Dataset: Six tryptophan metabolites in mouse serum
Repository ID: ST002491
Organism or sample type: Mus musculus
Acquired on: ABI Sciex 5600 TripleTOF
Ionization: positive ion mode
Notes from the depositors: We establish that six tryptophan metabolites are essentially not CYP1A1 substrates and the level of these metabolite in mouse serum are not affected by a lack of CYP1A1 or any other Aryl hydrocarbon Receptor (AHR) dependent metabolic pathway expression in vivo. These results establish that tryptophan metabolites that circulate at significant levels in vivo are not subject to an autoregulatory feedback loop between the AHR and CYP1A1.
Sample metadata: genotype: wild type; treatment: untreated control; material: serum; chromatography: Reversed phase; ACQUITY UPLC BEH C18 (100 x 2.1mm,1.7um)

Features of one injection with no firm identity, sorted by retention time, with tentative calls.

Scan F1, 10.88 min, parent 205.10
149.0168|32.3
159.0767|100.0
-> Likely inorganic or metal-containing ion. A better scan would help confirm this. Estimated probability 0.78.

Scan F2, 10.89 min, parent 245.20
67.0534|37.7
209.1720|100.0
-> Likely inorganic or metal-containing ion. A better scan would help confirm this. Estimated probability 0.78.

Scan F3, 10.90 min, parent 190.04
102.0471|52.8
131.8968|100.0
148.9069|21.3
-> Likely inorganic or metal-containing ion. A better scan would help confirm this. Estimated probability 0.78.

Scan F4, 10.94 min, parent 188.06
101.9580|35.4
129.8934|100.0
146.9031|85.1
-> Likely inorganic or metal-containing ion. A better scan would help confirm this. Estimated probability 0.78.

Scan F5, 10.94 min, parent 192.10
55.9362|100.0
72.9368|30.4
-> Likely inorganic or metal-containing ion. A better scan would help confirm this. Estimated probability 0.78.

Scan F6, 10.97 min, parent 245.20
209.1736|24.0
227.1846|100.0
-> Likely inorganic or metal-containing ion. A better scan would help confirm this. Estimated probability 0.78.

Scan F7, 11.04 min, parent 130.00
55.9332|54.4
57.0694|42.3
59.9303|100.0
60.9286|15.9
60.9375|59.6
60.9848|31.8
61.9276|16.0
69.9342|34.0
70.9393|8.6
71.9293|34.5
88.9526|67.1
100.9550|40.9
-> Likely inorganic or metal-containing ion. Estimated probability 0.80.

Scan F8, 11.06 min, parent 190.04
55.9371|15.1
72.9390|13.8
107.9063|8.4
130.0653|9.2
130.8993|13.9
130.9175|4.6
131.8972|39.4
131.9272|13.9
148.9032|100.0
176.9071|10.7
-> Likely inorganic or metal-containing ion. Estimated probability 0.80.

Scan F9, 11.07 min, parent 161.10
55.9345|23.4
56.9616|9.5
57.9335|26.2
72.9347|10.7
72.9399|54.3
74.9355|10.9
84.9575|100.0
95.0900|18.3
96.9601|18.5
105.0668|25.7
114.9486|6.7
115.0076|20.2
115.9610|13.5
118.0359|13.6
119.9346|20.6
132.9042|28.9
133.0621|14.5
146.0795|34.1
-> Likely inorganic or metal-containing ion. A better scan would help confirm this. Estimated probability 0.78.

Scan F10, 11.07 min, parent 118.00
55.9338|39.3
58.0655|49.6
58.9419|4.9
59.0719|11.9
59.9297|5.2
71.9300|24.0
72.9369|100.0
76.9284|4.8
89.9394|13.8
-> Likely inorganic or metal-containing ion. Estimated probability 0.80.

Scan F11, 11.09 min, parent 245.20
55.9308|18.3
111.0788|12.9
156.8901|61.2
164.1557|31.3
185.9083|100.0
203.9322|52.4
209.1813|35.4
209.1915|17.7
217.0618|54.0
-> Likely inorganic or metal-containing ion. A better scan would help confirm this. Estimated probability 0.78.

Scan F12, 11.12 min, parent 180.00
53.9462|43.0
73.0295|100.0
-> Likely inorganic or metal-containing ion. A better scan would help confirm this. Estimated probability 0.78.

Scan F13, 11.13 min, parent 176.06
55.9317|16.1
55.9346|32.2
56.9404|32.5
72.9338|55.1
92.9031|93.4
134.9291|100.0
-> Likely inorganic or metal-containing ion. Estimated probability 0.80.

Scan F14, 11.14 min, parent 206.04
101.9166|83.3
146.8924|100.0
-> Likely inorganic or metal-containing ion. A better scan would help confirm this. Estimated probability 0.78.

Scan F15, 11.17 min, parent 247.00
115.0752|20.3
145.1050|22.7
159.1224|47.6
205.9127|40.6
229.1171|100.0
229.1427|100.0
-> Likely inorganic or metal-containing ion. A better scan would help confirm this. Estimated probability 0.78.
